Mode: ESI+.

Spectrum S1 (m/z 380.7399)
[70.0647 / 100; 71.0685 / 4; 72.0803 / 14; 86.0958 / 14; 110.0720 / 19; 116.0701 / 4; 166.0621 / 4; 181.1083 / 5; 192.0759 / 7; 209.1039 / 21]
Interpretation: By mass alone: 72.0803 C4H10N+, 70.0647 C4H8N+. No formula scored well. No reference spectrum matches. Retention 559 s.

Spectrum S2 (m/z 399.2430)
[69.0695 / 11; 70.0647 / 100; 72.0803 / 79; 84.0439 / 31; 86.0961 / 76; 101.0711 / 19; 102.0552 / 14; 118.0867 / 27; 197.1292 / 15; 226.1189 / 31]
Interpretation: By mass alone: 118.0867 C5H12NO2+, 102.0552 C4H8NO2+, 101.0711 C4H9N2O+, 86.0961 C5H12N+, 84.0439 C4H6NO+, 72.0803 C4H10N+, 70.0647 C4H8N+, 69.0695 C5H9+. No formula scored well. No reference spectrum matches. Retention 559 s.

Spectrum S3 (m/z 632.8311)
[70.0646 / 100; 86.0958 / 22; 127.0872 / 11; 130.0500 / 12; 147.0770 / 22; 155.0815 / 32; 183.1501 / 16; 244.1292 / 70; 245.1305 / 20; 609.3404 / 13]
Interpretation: By mass alone: 155.0815 C7H11N2O2+, 147.0770 C5H11N2O3+, 130.0500 C5H8NO3+, 127.0872 C6H11N2O+, 86.0958 C5H12N+, 70.0646 C4H8N+. No formula scored well. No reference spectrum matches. Retention 560 s.

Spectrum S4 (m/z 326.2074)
[70.0644 / 100 [C4H8N+]; 72.0813 / 20 [C4H10N+]; 84.0437 / 10 [C4H6NO+]; 86.0962 / 70 [C5H12N+]; 107.0645 / 13; 110.0692 / 12; 116.0710 / 27 [C5H10NO2+]; 120.0814 / 28 [C8H10N+]; 229.1520 / 13; 279.1444 / 10]
Interpretation: Ion formula probably C16H28N3O4+. Class: Carboxylic acids and derivatives. Retention 562 s.
Possible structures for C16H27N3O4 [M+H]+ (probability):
  Ile-Pro-Pro, CCC(C)C(N)C(=O)N1CCCC1C(=O)N1CCCC1C(=O)O, p=0.30
  Leu-Pro-Pro, CC(C)CC(N)C(=O)N1CCCC1C(=O)N1CCCC1C(=O)O, p=0.07
  Pro-Ile-Pro, CCC(C)C(NC(=O)C1CCCN1)C(=O)N1CCCC1C(=O)O, p=0.06
  other, p=0.57

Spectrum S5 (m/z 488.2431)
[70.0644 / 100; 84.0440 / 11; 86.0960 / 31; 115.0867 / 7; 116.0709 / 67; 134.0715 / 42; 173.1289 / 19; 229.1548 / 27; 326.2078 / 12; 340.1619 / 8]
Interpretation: By mass alone: 173.1289 C8H17N2O2+, 134.0715 C7H8N3+, 116.0709 C5H10NO2+, 115.0867 C5H11N2O+, 86.0960 C5H12N+, 84.0440 C4H6NO+. No formula scored well. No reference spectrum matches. Retention 563 s.

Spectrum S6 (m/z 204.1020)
[116.0504 / 15 [C8H6N+ (loss of C4H8O2)]; 130.0670 / 19; 144.0443 / 19 [C9H6NO+ (loss of C3H8O)]; 158.0611 / 17 [C10H8NO+ (loss of C2H6O)]; 159.0676 / 91 [C10H9NO+•]; 160.0710 / 14; 162.0544 / 25 [C9H8NO2+ (loss of C3H6)]; 172.0754 / 50 [C11H10NO+ (loss of CH4O)]; 185.0707 / 34; 204.1025 / 100 [C12H14NO2+ (precursor)]]
Interpretation: Ion formula probably C12H14NO2+. The call may need more than this one scan. Retention 564 s.
Possible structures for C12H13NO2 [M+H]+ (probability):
  1-hydroxy-2-propylquinolin-4-one, CCCc1cc(=O)c2ccccc2n1O, p=0.37
  other, p=0.63

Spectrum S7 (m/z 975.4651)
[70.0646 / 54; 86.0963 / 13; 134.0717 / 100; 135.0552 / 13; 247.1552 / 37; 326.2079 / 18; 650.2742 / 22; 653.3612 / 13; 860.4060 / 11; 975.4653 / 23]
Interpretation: By mass alone: 86.0963 C5H12N+, 70.0646 C4H8N+. No formula scored well. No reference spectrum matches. Retention 565 s.

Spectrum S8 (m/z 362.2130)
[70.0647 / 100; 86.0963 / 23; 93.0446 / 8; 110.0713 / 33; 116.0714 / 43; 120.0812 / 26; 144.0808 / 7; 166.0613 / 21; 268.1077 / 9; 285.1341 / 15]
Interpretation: By mass alone: 144.0808 C10H10N+, 120.0812 C8H10N+, 110.0713 C5H8N3+, 93.0446 C5H5N2+, 86.0963 C5H12N+, 70.0647 C4H8N+. No formula scored well. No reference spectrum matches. Retention 568 s.

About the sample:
Organism or sample type: Pseudomonas aeruginosa
Mass spectrometer: timsTOF Pro
Preparation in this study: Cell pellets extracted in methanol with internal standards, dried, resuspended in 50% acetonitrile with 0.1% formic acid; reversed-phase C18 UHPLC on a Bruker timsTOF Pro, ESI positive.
Run details: medium: LB medium; time: grown to OD600 about 2; strain: isolate ESP046; material: bacterial cell pellet; method: reversed-phase C18 LC-MS, ESI positive, timsTOF Pro; extract: methanol
Project: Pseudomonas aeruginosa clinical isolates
